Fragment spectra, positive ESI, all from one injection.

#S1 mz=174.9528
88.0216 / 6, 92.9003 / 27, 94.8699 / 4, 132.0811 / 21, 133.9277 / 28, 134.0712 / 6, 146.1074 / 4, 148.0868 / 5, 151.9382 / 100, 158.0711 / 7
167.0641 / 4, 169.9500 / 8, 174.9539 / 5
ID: Reads as inorganic or metal-containing ion. Elutes at 443 s.

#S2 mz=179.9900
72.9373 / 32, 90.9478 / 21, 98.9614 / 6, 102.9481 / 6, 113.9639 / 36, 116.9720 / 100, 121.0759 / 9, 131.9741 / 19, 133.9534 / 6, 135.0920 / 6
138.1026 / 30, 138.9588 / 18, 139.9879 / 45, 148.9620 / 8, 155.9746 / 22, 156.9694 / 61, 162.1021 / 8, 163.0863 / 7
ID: Reads as inorganic or metal-containing ion. Elutes at 542 s.

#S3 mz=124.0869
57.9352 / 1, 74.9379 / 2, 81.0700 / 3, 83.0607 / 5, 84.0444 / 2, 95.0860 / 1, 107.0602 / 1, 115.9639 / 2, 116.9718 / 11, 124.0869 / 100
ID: Composition C6H10N3+; not identified further. Elutes at 581 s.

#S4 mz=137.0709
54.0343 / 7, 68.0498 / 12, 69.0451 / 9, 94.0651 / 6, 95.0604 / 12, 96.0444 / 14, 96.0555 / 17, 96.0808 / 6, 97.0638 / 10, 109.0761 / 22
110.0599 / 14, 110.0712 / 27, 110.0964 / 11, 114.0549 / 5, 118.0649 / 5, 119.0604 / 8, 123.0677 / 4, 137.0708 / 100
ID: Composition C7H9N2O+; not identified further. Elutes at 704 s.
Peaks: 137.0708 C7H9N2O+ precursor; 119.0604 C7H7N2+ loss of H2O; 110.0599 C6H8NO+ loss of HCN; 109.0761 C6H9N2+ loss of CO; 96.0444 C5H6NO+ loss of C2H3N; 95.0604 C5H7N2+ loss of C2H2O; 94.0651 C6H8N+ loss of HNCO; 69.0451 C3H5N2+ loss of C4H4O; 68.0498 C4H6N+ loss of C3H3NO; 54.0343 C3H4N+ loss of C4H5NO

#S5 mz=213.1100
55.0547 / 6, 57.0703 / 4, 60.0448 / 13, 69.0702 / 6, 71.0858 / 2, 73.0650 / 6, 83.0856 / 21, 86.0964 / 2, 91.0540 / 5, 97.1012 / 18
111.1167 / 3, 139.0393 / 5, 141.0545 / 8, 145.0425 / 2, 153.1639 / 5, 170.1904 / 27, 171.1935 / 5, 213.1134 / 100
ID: Small ions: 141.0545 C7H9O3+, 139.0393 C7H7O3+, 111.1167 C8H15+, 97.1012 C7H13+, 91.0540 C7H7+, 83.0856 C6H11+, 73.0650 C4H9O+, 71.0858 C5H11+, 69.0702 C5H9+, 60.0448 C2H6NO+, 57.0703 C4H9+, 55.0547 C4H7+. Often a marker: 91.0540 (benzyl or tropylium); isomers are possible. Elutes at 708 s.

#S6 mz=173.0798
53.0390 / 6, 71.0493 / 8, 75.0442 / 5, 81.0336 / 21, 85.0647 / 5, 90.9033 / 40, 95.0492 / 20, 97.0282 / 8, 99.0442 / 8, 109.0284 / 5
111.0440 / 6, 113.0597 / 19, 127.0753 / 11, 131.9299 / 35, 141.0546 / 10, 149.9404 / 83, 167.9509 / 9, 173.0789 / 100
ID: Mass differences fit CH4O to 141.0546, CH2O2 to 127.0753, C2H4O2 to 113.0597. Small ions: 141.0546 C7H9O3+, 127.0753 C7H11O2+, 113.0597 C6H9O2+, 111.0440 C6H7O2+, 99.0442 C5H7O2+, 97.0282 C5H5O2+, 95.0492 C6H7O+, 85.0647 C5H9O+, 81.0336 C5H5O+, 75.0442 C3H7O2+, 71.0493 C4H7O+, 53.0390 C4H5+. Elutes at 711 s.

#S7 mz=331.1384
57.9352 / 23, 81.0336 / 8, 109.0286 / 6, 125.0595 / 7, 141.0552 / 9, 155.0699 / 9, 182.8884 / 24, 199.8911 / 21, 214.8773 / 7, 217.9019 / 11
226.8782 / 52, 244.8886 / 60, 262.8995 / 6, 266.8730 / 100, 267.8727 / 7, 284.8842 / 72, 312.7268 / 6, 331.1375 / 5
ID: Small ions: 141.0552 C7H9O3+, 125.0595 C7H9O2+, 109.0286 C6H5O2+, 81.0336 C5H5O+. Elutes at 714 s.

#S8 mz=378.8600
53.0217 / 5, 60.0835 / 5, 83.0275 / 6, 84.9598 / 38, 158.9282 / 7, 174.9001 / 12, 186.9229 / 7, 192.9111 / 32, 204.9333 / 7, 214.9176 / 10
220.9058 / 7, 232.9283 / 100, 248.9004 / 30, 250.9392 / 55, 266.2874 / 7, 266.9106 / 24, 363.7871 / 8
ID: Reads as inorganic or metal-containing ion. Elutes at 720 s.

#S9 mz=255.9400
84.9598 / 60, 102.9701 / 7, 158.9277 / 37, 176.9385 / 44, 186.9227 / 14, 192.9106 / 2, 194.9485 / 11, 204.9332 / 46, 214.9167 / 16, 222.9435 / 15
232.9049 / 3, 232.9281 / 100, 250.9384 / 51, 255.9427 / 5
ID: Reads as inorganic or metal-containing ion. Elutes at 723 s.

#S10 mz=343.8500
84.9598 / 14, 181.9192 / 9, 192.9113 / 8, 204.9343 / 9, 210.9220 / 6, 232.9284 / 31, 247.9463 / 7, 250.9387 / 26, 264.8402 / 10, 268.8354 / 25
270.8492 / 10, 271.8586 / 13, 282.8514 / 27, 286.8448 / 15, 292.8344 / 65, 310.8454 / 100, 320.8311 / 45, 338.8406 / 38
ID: Reads as inorganic or metal-containing ion. Elutes at 724 s.

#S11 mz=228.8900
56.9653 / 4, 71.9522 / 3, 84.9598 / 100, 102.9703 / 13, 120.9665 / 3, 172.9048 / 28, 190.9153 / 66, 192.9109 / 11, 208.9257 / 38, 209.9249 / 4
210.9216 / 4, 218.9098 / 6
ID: Reads as inorganic or metal-containing ion. Elutes at 725 s.

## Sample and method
Source: Homo sapiens
Mass spectrometer: Q Exactive
Material: saliva
Time: 19:00 h
Extract: 80% methanol
Dataset: SEED - Saliva Dataset
